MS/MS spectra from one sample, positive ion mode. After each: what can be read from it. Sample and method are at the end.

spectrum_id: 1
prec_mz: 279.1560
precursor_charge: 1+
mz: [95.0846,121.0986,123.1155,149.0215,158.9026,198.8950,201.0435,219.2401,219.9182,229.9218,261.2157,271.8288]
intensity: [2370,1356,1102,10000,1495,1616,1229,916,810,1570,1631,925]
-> Likely formula C16H22O4 ([M+H]+, ion C16H23O4+). Class: Benzene and substituted derivatives. A better scan would help confirm this. Estimated probability 0.82. Retention 142 s.
Possible structures for C16H22O4 [M+H]+ (probability): 0.28 Dibutyl phthalate, CCCCOC(=O)c1ccccc1C(=O)OCCCC; 0.04 Diisobutyl phthalate, CC(C)COC(=O)c1ccccc1C(=O)OCC(C)C; 0.03 Octyl hydrogen phthalate, CCCCCCCCOC(=O)c1ccccc1C(=O)O; 0.65 none of these
Annotated peaks: 95.0846 C7H11+; 123.1155 C9H15+; 149.0215 C8H5O3+

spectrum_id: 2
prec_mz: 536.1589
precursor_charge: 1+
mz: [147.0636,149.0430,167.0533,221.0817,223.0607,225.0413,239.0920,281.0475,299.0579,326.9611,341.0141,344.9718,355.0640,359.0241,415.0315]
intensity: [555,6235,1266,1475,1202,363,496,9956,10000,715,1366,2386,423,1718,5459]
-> Fragments with one fitting formula: 149.0430 C5H9O5+, 147.0636 C6H11O4+. Retention 151 s.

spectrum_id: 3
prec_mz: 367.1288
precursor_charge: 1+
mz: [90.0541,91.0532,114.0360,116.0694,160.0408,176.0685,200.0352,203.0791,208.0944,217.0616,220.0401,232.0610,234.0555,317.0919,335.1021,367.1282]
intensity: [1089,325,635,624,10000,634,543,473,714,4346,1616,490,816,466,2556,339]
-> Likely COC(=O)C(NC(=O)Cc1ccccc1)C1NC(C(=O)O)C(C)(C)S1 (C17H22N2O5S, [M+H]+). Class: Carboxylic acids and derivatives. Estimated probability 0.72. Retention 158 s.
Possible structures for C17H22N2O5S [M+H]+ (probability): 0.72 COC(=O)C(NC(=O)Cc1ccccc1)C1NC(C(=O)O)C(C)(C)S1; 0.28 none of these
Annotated peaks: 90.0541 C3H8NO2+; 114.0360 C5H8NS+; 116.0694 C5H10NO2+; 160.0408 C6H10NO2S+; 176.0685 C10H10NO2+; 200.0352 C8H10NO3S+; 203.0791 C11H11N2O2+; 208.0944 C11H14NO3+; 220.0401 C11H10NO2S+; 232.0610 C9H14NO4S+; 234.0555 C12H12NO2S+; 317.0919 C16H17N2O3S+ loss of CH6O2; 335.1021 C16H19N2O4S+ loss of CH4O; 367.1282 precursor

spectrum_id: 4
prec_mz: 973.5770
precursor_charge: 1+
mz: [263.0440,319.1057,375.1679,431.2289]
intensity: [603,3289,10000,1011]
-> Best ion formula, uncertain: C58H87O8P2+. Estimated probability 0.83. Retention 161 s.
Possible structures for C29H43O4P [2M+H]+ (probability): 0.30 CC(C)(C)c1cc2c(c(C(C)(C)C)c1)OP(=O)(O)Oc1c(cc(C(C)(C)C)cc1C(C)(C)C)C2; 0.70 none of these
Annotated peaks: 263.0440 C13H12O4P+; 319.1057 C17H20O4P+; 375.1679 C21H28O4P+; 431.2289 C25H36O4P+

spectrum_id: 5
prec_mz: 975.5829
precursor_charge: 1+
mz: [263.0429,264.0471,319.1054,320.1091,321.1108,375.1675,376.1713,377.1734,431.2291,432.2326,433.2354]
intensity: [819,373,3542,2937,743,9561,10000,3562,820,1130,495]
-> Best ion formula, uncertain: C58H87O8P2+. What was isolated is the M+2 isotope of that ion. Retention 165 s.

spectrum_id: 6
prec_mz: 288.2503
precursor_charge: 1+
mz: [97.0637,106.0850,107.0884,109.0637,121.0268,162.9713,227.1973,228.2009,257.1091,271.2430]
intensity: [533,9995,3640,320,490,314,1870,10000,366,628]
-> The ion is C16H34NO3+. Some main peaks are unassigned, so the spectrum may be mixed. Retention 183 s.

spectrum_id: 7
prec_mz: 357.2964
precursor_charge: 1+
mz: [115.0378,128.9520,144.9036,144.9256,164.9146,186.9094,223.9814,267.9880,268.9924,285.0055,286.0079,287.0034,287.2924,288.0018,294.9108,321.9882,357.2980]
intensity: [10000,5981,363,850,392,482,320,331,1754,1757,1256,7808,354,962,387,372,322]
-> Best ion formula, uncertain: C21H41O4+. A better scan would help confirm this. Retention 197 s.

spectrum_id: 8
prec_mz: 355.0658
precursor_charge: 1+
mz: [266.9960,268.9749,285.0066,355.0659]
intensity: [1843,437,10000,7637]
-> Likely siloxane background ion. Estimated probability 0.95. Retention 205 s.

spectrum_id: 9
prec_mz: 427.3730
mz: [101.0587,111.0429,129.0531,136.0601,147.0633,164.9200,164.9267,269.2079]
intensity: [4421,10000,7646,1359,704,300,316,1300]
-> Likely formula C26H50O4 ([M+H]+, ion C26H51O4+). Class: Fatty Acyls. Estimated probability 0.99. Retention 207 s.
Possible structures for C26H50O4 [M+H]+ (probability): 0.21 bis(8-methylnonyl) hexanedioate, CC(C)CCCCCCCOC(=O)CCCCC(=O)OCCCCCCCC(C)C; 0.08 didecyl hexanedioate, CCCCCCCCCCOC(=O)CCCCC(=O)OCCCCCCCCCC; 0.03 bis(5-methyl-2-propan-2-ylhexyl) hexanedioate, CC(C)CCC(COC(=O)CCCCC(=O)OCC(CCC(C)C)C(C)C)C(C)C; 0.68 none of these
Annotated peaks: 101.0587 C5H9O2+; 111.0429 C6H7O2+; 129.0531 C6H9O3+; 147.0633 C6H11O4+; 269.2079 C16H29O3+

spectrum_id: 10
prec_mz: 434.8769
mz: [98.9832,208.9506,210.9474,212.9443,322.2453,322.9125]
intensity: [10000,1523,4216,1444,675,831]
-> Likely inorganic or metal-containing ion. Estimated probability 0.80. Retention 212 s.

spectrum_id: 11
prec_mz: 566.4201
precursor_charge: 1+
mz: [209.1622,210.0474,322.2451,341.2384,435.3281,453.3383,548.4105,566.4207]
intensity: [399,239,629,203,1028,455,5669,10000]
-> [M+H]+ of C30H55N5O5; best candidate, uncertain: O=C1CCCCCNC(=O)CCCCCNC(=O)CCCCCNC(=O)CCCCCNC(=O)CCCCCN1. Class: Lactams. Estimated probability 0.52. Retention 223 s.
Possible structures for C30H55N5O5 [M+H]+ (probability): 0.52 O=C1CCCCCNC(=O)CCCCCNC(=O)CCCCCNC(=O)CCCCCNC(=O)CCCCCN1; 0.48 none of these
Annotated peaks: 209.1622 C12H21N2O+; 322.2451 C18H32N3O2+; 435.3281 C24H43N4O3+; 453.3383 C24H45N4O4+; 548.4105 C30H54N5O4+ loss of H2O; 566.4207 precursor

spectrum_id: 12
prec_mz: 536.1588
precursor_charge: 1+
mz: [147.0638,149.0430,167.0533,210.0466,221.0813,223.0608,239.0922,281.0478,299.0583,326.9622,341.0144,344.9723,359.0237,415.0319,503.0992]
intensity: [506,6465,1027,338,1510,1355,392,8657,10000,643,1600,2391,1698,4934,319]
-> Fragments with one fitting formula: 149.0430 C5H9O5+, 147.0638 C6H11O4+. Retention 234 s.

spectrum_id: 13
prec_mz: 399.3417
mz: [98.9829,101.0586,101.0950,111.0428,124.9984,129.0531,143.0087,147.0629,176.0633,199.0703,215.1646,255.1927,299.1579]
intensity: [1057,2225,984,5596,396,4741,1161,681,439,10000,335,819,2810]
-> Likely formula C24H46O4 ([M+H]+, ion C24H47O4+). Some main peaks are unassigned, so the spectrum may be mixed. Retention 238 s.

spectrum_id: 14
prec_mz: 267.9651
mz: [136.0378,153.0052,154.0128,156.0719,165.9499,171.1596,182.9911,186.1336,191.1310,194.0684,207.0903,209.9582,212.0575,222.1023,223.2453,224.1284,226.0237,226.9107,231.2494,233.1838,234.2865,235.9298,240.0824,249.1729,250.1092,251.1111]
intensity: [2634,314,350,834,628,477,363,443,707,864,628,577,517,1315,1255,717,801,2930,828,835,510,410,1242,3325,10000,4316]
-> Likely inorganic or metal-containing ion. A better scan would help confirm this. Estimated probability 0.74. Retention 247 s.

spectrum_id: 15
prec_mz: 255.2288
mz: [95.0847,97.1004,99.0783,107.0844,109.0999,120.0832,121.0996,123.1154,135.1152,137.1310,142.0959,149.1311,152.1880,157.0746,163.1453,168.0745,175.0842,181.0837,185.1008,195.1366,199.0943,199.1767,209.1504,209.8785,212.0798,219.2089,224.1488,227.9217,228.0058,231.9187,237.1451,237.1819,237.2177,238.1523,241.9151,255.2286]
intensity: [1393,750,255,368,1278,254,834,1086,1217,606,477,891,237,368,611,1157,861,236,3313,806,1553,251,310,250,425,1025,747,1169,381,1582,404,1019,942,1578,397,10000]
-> Mass differences fit H2O to 237.2177, 2 H2O to 219.2089. Fragments with one fitting formula: 137.1310 C10H17+, 123.1154 C9H15+, 109.0999 C8H13+. Retention 250 s.

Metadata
Species: Homo sapiens
Instrument: LTQ Orbitrap Velos
Material: cultured lung cells, lipid extract
Extract: MPLEx chloroform/methanol, organic phase (lipids)
Method: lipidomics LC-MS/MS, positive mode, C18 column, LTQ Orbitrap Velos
Strain: Calu-3
Treatment: pandemic H1N1 influenza virus (Cal04)
Time: 24 h
Data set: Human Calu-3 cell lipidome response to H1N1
